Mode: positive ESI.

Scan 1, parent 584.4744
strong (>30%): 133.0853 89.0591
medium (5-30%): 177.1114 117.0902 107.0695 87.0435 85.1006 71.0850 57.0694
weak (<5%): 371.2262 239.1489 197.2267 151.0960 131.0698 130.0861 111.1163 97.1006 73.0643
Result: [M+NH4]+ of C30H62O9; a weak lead is CCCCCCCCCCCCCCOCCOCCOCCOCCOCCOCCOCCOCCO or something close to it. Confidence 0.57. Eluted at 11.9 min.
Candidates for C30H62O9 [M+NH4]+, with the chance of each: 57% CCCCCCCCCCCCCCOCCOCCOCCOCCOCCOCCOCCOCCO | 43% none of these
Annotated peaks: 57.0694: C4H9+ | 71.0850: C5H11+ | 73.0643: C4H9O+ | 85.1006: C6H13+ | 87.0435: C4H7O2+ | 89.0591: C4H9O2+ | 107.0695: C4H11O3+ | 117.0902: C6H13O2+ | 133.0853: C6H13O3+ | 177.1114: C8H17O4+

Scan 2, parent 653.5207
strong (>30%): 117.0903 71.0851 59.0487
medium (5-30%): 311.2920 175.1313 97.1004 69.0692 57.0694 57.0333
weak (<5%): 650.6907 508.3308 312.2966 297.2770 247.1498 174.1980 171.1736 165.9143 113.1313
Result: Ion C35H73O10+, likely [M+H]+ of C35H72O10; structure open. Confidence 0.77. Eluted at 11.1 min.
Candidates for C35H72O10 [M+H]+, with the chance of each: 13% CCCCCCCCOCC(C)OCC(C)OCC(C)OCC(C)OCC(C)OCC(C)OCC(C)OCC(C)OCC(C)O (in silico) | 87% none of these
Annotated peaks: 57.0333: C3H5O+ | 57.0694: C4H9+ | 59.0487: C3H7O+ | 69.0692: C5H9+ | 71.0851: C5H11+ | 97.1004: C7H13+ | 117.0903: C6H13O2+ | 171.1736: C11H23O+ | 175.1313: C9H19O3+

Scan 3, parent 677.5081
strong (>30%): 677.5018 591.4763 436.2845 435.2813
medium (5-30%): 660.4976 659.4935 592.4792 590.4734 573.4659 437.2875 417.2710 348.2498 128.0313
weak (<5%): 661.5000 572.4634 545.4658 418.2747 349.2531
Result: Ion C37H70N2NaO7+, likely [M+Na]+ of C37H70N2O7; structure open. Eluted at 12.8 min.

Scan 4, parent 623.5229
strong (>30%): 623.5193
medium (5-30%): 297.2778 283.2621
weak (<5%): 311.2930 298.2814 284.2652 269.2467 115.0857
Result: Small ions: 115.0857 C5H11N2O+. Tentative formulas, best first: C38H71O6+ (score 0.22, explains 73%); C36H72NaO6+ (score 0.16, explains 73%). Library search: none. Eluted at 13.0 min.

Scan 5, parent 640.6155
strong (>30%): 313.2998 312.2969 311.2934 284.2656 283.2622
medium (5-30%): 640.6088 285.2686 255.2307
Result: Tentative composition C40H80NO4+. The selected precursor is its M+2 isotope peak. Eluted at 13.3 min.

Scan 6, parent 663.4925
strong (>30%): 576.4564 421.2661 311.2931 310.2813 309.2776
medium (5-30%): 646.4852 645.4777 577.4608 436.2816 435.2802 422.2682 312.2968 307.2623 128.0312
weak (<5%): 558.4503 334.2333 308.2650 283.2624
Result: Ion C36H68N2NaO7+, likely [M+Na]+ of C36H68N2O7; structure open. Confidence 0.94. Eluted at 12.4 min.
Candidates for C36H68N2O7 [M+Na]+, with the chance of each: 16% CC(C)CCCCCCCCCCCC(=O)OC(CCCCCCCCCCC(C)C)CC(=O)NCC(=O)NC(CO)C(=O)O | 5% NAGlySer 15:0/16:0, CCCCCCCCCCCCCCC(=O)OC(CCCCCCCC)CCCCCCC(=O)NCC(=O)NC(CO)C(=O)O | 5% CC(C)CCCCCCCCCCCC(CC(=O)NCC(=O)NC(CO)C(=O)O)OC(=O)CCCCCCCCCCC(C)C (in silico) | 5% CCCCCCCCCCCCCC(=O)OC(CCCCCCCC)CCCCCCCC(=O)NCC(=O)NC(CO)C(=O)O | 4% CCCCCCCCCCCCC(=O)OC(CCCCCCCCC)CCCCCCCC(=O)NCC(=O)NC(CO)C(=O)O | 65% none of these
Annotated peaks: 128.0312: C3H7NNaO3+ | 283.2624: C18H35O2+ | 307.2623: C20H35O2+ | 309.2776: C20H37O2+ | 311.2931: C20H39O2+ | 334.2333: C18H33NNaO3+ | 421.2661: C21H38N2NaO5+ | 435.2802: C22H40N2NaO5+ | 558.4503: C35H60NO4+ | 576.4564: C33H63NNaO5+ | 645.4777: C36H66N2NaO6+

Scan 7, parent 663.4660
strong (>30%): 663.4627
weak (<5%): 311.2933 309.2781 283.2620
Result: Ion C33H68NaO11+, likely [M+Na]+ of C33H68O11; structure open. Another ion of the same compound would help confirm this. Confidence 0.76. Eluted at 11.6 min.
Annotated peaks: 283.2620: C18H35O2+ | 309.2781: C20H37O2+ | 311.2933: C20H39O2+ | 663.4627: C33H68NaO11+ (precursor)

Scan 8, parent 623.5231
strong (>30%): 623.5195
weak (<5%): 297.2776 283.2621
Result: Tentative composition C36H72NaO6+. Another ion of the same compound would help confirm this. Confidence 0.75. Eluted at 13.1 min.
Annotated peaks: 283.2621: C18H35O2+ | 297.2776: C19H37O2+ | 623.5195: C36H72NaO6+ (precursor)

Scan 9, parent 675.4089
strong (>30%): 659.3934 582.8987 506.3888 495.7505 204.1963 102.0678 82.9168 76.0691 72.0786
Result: Tentative composition C36H60NaO10+. This scan alone may not settle the call. Eluted at 11.1 min.

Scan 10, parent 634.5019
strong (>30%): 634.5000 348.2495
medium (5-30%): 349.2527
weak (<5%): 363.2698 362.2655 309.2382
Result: [M+Na]+ of C36H69NO6; a weak lead is CC(C)CCCCCCCCCCCC(O)CC(=O)OC(CCCCCCCCCCCC(C)C)CC(=O)NCC(=O)O or something close to it. Likely class: Carboxylic acids and derivatives. Confidence 0.51. Eluted at 13.2 min.
Candidates for C36H69NO6 [M+Na]+, with the chance of each: 51% CC(C)CCCCCCCCCCCC(O)CC(=O)OC(CCCCCCCCCCCC(C)C)CC(=O)NCC(=O)O | 49% none of these
Annotated peaks: 309.2382: C17H34NaO3+ | 348.2495: C19H35NNaO3+ | 634.5000: C36H69NNaO6+ (precursor)

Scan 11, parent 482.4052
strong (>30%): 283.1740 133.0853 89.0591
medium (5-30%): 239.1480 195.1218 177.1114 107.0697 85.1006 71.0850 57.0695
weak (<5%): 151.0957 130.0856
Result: Ion C25H56NO7+, likely [M+NH4]+ of C25H52O7; structure open. Likely class: Organooxygen compounds. Confidence 0.88. Eluted at 11.0 min.
Candidates for C25H52O7 [M+NH4]+, with the chance of each: 27% CCCCCCCCCCCCCOCCOCCOCCOCCOCCOCCO | 8% CCCCCCCCCCCC(C)OCCOCCOCCOCCOCCOCCO (in silico) | 65% none of these
Annotated peaks: 57.0695: C4H9+ | 71.0850: C5H11+ | 85.1006: C6H13+ | 107.0697: C4H11O3+ | 151.0957: C6H15O4+ | 195.1218: C8H19O5+ | 239.1480: C10H23O6+ | 283.1740: C12H27O7+

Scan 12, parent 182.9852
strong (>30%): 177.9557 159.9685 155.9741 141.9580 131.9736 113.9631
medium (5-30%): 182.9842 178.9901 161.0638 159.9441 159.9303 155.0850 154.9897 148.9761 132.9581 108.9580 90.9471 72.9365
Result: Likely inorganic or metal-containing ion. Confidence 0.80. Eluted at 14.0 min.

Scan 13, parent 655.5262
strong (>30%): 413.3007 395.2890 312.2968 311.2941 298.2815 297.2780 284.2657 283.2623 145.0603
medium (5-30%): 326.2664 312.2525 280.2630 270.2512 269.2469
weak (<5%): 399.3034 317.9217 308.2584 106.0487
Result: [M+H]+ of C37H70N2O7; a weak lead is CC(C)CCCCCCCCCCCC(=O)OC(CCCCCCCCCCCC(C)C)CC(=O)NCC(=O)NC(CO)C(=O)O or something close to it. Confidence 0.52. Eluted at 12.8 min.
Candidates for C37H70N2O7 [M+H]+, with the chance of each: 29% CC(C)CCCCCCCCCCCC(=O)OC(CCCCCCCCCCCC(C)C)CC(=O)NCC(=O)NC(CO)C(=O)O | 6% NAGlySer 15:0/17:0, CCCCCCCCCCCCCCC(=O)OC(CCCCCCCC)CCCCCCCC(=O)NCC(=O)NC(CO)C(=O)O | 65% none of these
Annotated peaks: 106.0487: C3H8NO3+ | 145.0603: C5H9N2O3+ | 269.2469: C17H33O2+ | 280.2630: C18H34NO+ | 283.2623: C18H35O2+ | 297.2780: C19H37O2+ | 311.2941: C20H39O2+ | 312.2525: C18H34NO3+ | 395.2890: C22H39N2O4+ | 413.3007: C22H41N2O5+

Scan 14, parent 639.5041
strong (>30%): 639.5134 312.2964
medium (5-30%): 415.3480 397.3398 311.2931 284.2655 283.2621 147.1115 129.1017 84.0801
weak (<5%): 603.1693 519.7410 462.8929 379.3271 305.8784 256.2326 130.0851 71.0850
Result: Small ions: 129.1017 C6H13N2O+, 84.0801 C5H10N+, 71.0850 C5H11+. No confident formula. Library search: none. Eluted at 10.9 min.

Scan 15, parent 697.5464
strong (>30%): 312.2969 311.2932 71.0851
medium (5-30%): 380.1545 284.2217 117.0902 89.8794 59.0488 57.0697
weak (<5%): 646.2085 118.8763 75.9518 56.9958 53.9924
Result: Tentative composition C37H77O11+. Another ion of the same compound would help confirm this. Confidence 0.73. Eluted at 11.1 min.
Annotated peaks: 57.0697: C4H9+ | 59.0488: C3H7O+ | 71.0851: C5H11+ | 117.0902: C6H13O2+ | 311.2932: C20H39O2+

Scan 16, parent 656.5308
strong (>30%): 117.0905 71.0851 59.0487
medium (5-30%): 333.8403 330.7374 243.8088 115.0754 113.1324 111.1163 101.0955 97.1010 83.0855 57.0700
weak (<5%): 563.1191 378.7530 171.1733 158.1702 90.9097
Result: Ion C34H74NO10+, likely [M+NH4]+ of C34H70O10; structure open. Confidence 0.82. Eluted at 10.9 min.
Annotated peaks: 57.0700: C4H9+ | 59.0487: C3H7O+ | 71.0851: C5H11+ | 83.0855: C6H11+ | 97.1010: C7H13+ | 101.0955: C6H13O+ | 111.1163: C8H15+ | 113.1324: C8H17+ | 115.0754: C6H11O2+ | 117.0905: C6H13O2+ | 171.1733: C11H23O+

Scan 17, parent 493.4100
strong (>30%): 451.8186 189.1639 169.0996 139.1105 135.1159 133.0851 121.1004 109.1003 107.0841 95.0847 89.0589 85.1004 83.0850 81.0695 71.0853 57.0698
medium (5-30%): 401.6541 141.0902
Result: Tentative composition C27H57O7+. Another ion of the same compound would help confirm this. Confidence 0.87. Eluted at 10.9 min.
Annotated peaks: 57.0698: C4H9+ | 71.0853: C5H11+ | 81.0695: C6H9+ | 83.0850: C6H11+ | 85.1004: C6H13+ | 95.0847: C7H11+ | 107.0841: C8H11+ | 109.1003: C8H13+ | 121.1004: C9H13+ | 135.1159: C10H15+ | 139.1105: C9H15O+ | 141.0902: C8H13O2+ | 169.0996: C13H13+ | 189.1639: C14H21+

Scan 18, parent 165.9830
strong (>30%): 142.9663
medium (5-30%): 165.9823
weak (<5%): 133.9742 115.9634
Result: Likely inorganic or metal-containing ion. Confidence 0.80. Eluted at 14.0 min.

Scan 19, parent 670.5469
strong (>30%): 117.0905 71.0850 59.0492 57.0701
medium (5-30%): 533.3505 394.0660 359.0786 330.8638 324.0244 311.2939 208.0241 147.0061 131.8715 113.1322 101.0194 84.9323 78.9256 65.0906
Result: Ion C35H76NO10+, likely [M+NH4]+ of C35H72O10; structure open. Likely class: Organooxygen compounds. This scan alone may not settle the call. Confidence 0.78. Eluted at 11.1 min.
Annotated peaks: 57.0701: C4H9+ | 59.0492: C3H7O+ | 71.0850: C5H11+ | 113.1322: C8H17+ | 117.0905: C6H13O2+ | 311.2939: C20H39O2+

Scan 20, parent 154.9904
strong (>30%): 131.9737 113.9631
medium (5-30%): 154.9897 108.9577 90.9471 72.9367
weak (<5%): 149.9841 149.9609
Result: Likely inorganic or metal-containing ion. Confidence 0.80. Eluted at 14.0 min.

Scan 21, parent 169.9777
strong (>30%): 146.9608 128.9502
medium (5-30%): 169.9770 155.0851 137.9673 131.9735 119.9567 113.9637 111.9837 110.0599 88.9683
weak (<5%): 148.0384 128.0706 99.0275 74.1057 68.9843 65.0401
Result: Likely inorganic or metal-containing ion. Confidence 0.80. Eluted at 14.0 min.

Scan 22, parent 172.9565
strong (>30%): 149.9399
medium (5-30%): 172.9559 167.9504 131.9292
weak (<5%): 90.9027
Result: Likely inorganic or metal-containing ion. Confidence 0.80. Eluted at 14.1 min.

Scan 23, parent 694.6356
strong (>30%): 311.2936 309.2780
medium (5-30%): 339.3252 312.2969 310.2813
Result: Tentative composition C43H84NO5+. Confidence 0.59. Eluted at 13.5 min.
Candidates for C43H84NO5 [M]+, with the chance of each: 48% CCCCCCCCC=CCCCCCCCC(=O)OCC[N+](C)(CCO)CCOC(=O)CCCCCCCCCCCCCCCCC | 52% none of these
Annotated peaks: 309.2780: C20H37O2+ | 311.2936: C20H39O2+ | 339.3252: C22H43O2+

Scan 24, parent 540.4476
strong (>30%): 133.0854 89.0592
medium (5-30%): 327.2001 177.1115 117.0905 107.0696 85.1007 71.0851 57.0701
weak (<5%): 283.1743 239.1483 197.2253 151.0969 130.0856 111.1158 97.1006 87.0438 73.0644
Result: [M+NH4]+ of C28H58O8; a weak lead is CCCCCCCCCCCCCCOCCOCCOCCOCCOCCOCCOCCO or something close to it. Likely class: Organooxygen compounds. Confidence 0.52. Eluted at 11.9 min.
Candidates for C28H58O8 [M+NH4]+, with the chance of each: 32% CCCCCCCCCCCCCCOCCOCCOCCOCCOCCOCCOCCO | 68% none of these
Annotated peaks: 57.0701: C4H9+ | 71.0851: C5H11+ | 73.0644: C4H9O+ | 85.1007: C6H13+ | 97.1006: C7H13+ | 107.0696: C4H11O3+ | 117.0905: C6H13O2+ | 327.2001: C14H31O8+

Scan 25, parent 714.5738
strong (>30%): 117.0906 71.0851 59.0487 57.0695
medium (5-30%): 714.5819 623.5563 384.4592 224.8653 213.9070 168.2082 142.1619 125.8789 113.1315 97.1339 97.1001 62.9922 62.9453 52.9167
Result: Ion C37H80NO11+, likely [M+NH4]+ of C37H76O11; structure open. Likely class: Organooxygen compounds. Confidence 0.72. Eluted at 11.0 min.
Annotated peaks: 57.0695: C4H9+ | 59.0487: C3H7O+ | 71.0851: C5H11+ | 97.1001: C7H13+ | 113.1315: C8H17+ | 117.0906: C6H13O2+

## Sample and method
Source given for the study: environmental samples
MS platform: LTQ Orbitrap Elite
Study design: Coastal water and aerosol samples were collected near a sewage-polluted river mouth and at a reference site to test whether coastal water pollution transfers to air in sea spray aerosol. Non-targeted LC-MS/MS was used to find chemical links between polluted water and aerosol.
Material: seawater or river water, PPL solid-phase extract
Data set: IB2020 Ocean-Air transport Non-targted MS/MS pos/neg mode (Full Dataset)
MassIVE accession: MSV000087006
